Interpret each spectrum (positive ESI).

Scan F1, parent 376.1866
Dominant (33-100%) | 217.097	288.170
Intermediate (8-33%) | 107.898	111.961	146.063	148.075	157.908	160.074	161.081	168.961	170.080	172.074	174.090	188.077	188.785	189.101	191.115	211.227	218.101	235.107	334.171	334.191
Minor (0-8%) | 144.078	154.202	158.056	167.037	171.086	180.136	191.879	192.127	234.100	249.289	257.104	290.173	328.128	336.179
Ranked ion formulas (unconfirmed): C19H26N3O5+ 0.21. Observed at 4.1 min.

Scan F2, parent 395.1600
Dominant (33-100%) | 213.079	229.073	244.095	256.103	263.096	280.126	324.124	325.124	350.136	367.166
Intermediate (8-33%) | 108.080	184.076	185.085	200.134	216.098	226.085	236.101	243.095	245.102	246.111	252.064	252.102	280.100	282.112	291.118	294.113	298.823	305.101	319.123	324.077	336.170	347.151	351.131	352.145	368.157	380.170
Best ion formula, uncertain: C22H23N2O5+. (p = 0.68). Observed at 3.3 min.
Peaks: m/z 367.166 C21H23N2O4+ loss of CO; m/z 351.131 C20H19N2O4+ loss of C2H4O; m/z 350.136 C21H20NO4+ loss of CH3NO; m/z 324.124 C19H18NO4+ loss of C3H5NO; m/z 294.113 C18H16NO3+ loss of C4H7NO2; m/z 282.112 C17H16NO3+ loss of C5H7NO2; m/z 252.102 C16H14NO2+ loss of C6H9NO3; m/z 252.064 C15H10NO3+ loss of C7H13NO2; m/z 246.111 C14H16NO3+ loss of C8H7NO2; m/z 244.095 C14H14NO3+ loss of C8H9NO2; m/z 243.095 C17H11N2+ loss of C5H12O5; m/z 184.076 C12H10NO+; m/z 108.080 C7H10N+
Chance of each structure for C22H22N2O5 [M+H]+: 0.26 CCc1c(C(=O)C(N)=O)c2c(OCC(=O)OC)cccc2n1Cc1ccccc1; 0.74 other

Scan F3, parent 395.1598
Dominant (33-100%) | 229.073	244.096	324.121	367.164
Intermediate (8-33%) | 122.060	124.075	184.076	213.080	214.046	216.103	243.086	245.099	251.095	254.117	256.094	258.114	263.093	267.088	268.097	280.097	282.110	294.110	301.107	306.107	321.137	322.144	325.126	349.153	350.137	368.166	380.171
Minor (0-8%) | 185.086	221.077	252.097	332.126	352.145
Best ion formula, uncertain: C22H23N2O5+. (p = 0.86). Observed at 3.4 min.
Peaks: m/z 367.164 C21H23N2O4+ loss of CO; m/z 350.137 C21H20NO4+ loss of CH3NO; m/z 349.153 C21H21N2O3+ loss of CH2O2; m/z 332.126 C21H18NO3+ loss of CH5NO2; m/z 324.121 C19H18NO4+ loss of C3H5NO; m/z 322.144 C20H20NO3+ loss of C2H3NO2; m/z 301.107 C17H17O5+ loss of C5H6N2; m/z 294.110 C18H16NO3+ loss of C4H7NO2; m/z 282.110 C17H16NO3+ loss of C5H7NO2; m/z 280.097 C17H14NO3+ loss of C5H9NO2; m/z 268.097 C16H14NO3+ loss of C6H9NO2; m/z 263.093 C14H15O5+ loss of C8H8N2; m/z 258.114 C15H16NO3+ loss of C7H7NO2; m/z 254.117 C16H16NO2+ loss of C6H7NO3; m/z 244.096 C14H14NO3+ loss of C8H9NO2; m/z 216.103 C13H14NO2+ loss of C9H9NO3; m/z 184.076 C12H10NO+; m/z 124.075 C7H10NO+; m/z 122.060 C7H8NO+
Chance of each structure for C22H22N2O5 [M+H]+: 0.16 CCc1c(C(=O)C(N)=O)c2c(OCC(=O)OC)cccc2n1Cc1ccccc1; 0.84 other

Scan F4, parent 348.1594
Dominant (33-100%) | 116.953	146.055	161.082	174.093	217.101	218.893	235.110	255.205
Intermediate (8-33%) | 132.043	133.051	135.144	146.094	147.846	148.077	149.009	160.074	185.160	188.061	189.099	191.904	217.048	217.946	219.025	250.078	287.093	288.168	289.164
Ranked ion formulas (unconfirmed): C19H23FNO4+ 0.09. Observed at 3.5 min.

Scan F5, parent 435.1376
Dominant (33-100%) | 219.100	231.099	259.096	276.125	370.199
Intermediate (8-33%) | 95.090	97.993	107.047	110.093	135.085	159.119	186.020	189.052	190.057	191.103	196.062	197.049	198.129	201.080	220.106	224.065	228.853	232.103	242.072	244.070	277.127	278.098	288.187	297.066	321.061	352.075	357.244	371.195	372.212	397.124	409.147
Best ion formula, uncertain: C23H24NaO7+. This ion alone may not settle the call. Some main peaks are unassigned, so the spectrum may be mixed. Observed at 4.9 min.

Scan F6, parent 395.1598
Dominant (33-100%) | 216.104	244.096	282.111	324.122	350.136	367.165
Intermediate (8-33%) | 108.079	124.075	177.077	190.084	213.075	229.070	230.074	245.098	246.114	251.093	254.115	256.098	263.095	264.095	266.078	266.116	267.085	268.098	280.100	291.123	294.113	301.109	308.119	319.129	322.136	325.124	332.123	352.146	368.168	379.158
Best ion formula, uncertain: C22H23N2O5+. A better scan would help confirm this. (p = 0.84). Observed at 3.3 min.
Peaks: m/z 367.165 C21H23N2O4+ loss of CO; m/z 350.136 C21H20NO4+ loss of CH3NO; m/z 324.122 C19H18NO4+ loss of C3H5NO; m/z 319.129 C16H19N2O5+ loss of C6H4; m/z 301.109 C17H17O5+ loss of C5H6N2; m/z 294.113 C18H16NO3+ loss of C4H7NO2; m/z 291.123 C16H19O5+ loss of C6H4N2; m/z 282.111 C17H16NO3+ loss of C5H7NO2; m/z 268.098 C16H14NO3+ loss of C6H9NO2; m/z 256.098 C15H14NO3+ loss of C7H9NO2; m/z 251.093 C13H15O5+ loss of C9H8N2; m/z 246.114 C14H16NO3+ loss of C8H7NO2; m/z 244.096 C14H14NO3+ loss of C8H9NO2; m/z 216.104 C13H14NO2+ loss of C9H9NO3; m/z 213.075 C10H13O5+ loss of C12H10N2; m/z 177.077 C7H13O5+; m/z 124.075 C7H10NO+; m/z 108.079 C7H10N+
Chance of each structure for C22H22N2O5 [M+H]+: 0.11 CCc1c(C(=O)C(N)=O)c2c(OCC(=O)OC)cccc2n1Cc1ccccc1; 0.89 other

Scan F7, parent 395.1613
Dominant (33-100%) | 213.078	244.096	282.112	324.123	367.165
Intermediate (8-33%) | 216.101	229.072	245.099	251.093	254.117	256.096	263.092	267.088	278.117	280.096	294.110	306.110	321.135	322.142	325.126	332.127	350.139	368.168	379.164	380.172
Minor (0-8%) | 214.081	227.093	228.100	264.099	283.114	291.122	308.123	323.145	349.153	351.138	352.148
Best ion formula, uncertain: C22H23N2O5+. (p = 0.51). Observed at 3.4 min.
Peaks: m/z 367.165 C21H23N2O4+ loss of CO; m/z 351.138 C20H19N2O4+ loss of C2H4O; m/z 350.139 C21H20NO4+ loss of CH3NO; m/z 349.153 C21H21N2O3+ loss of CH2O2; m/z 332.127 C21H18NO3+ loss of CH5NO2; m/z 324.123 C19H18NO4+ loss of C3H5NO; m/z 322.142 C20H20NO3+ loss of C2H3NO2; m/z 306.110 C19H16NO3+ loss of C3H7NO2; m/z 294.110 C18H16NO3+ loss of C4H7NO2; m/z 291.122 C16H19O5+ loss of C6H4N2; m/z 282.112 C17H16NO3+ loss of C5H7NO2; m/z 280.096 C17H14NO3+ loss of C5H9NO2; m/z 278.117 C18H16NO2+ loss of C4H7NO3; m/z 263.092 C14H15O5+ loss of C8H8N2; m/z 256.096 C15H14NO3+ loss of C7H9NO2; m/z 254.117 C16H16NO2+ loss of C6H7NO3; m/z 251.093 C13H15O5+ loss of C9H8N2; m/z 244.096 C14H14NO3+ loss of C8H9NO2; m/z 227.093 C11H15O5+ loss of C11H8N2; m/z 216.101 C13H14NO2+ loss of C9H9NO3; m/z 213.078 C10H13O5+ loss of C12H10N2

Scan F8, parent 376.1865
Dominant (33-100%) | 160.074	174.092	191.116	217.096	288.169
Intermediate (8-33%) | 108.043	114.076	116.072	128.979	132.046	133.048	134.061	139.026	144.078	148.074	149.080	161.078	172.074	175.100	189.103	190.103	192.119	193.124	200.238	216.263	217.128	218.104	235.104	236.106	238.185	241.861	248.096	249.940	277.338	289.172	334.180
Precursor loses C2H2O to 334.180. Small ions: 116.072 C5H10NO2+. Observed at 4.1 min.

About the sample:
Instrument: maXis
Run type: standard
Material: natural product library compound MLS000736497
Method: Bruker maXis qTOF, positive ESI, C18 reversed phase LC-MS/MS
Dataset: NIH Natural Products Library
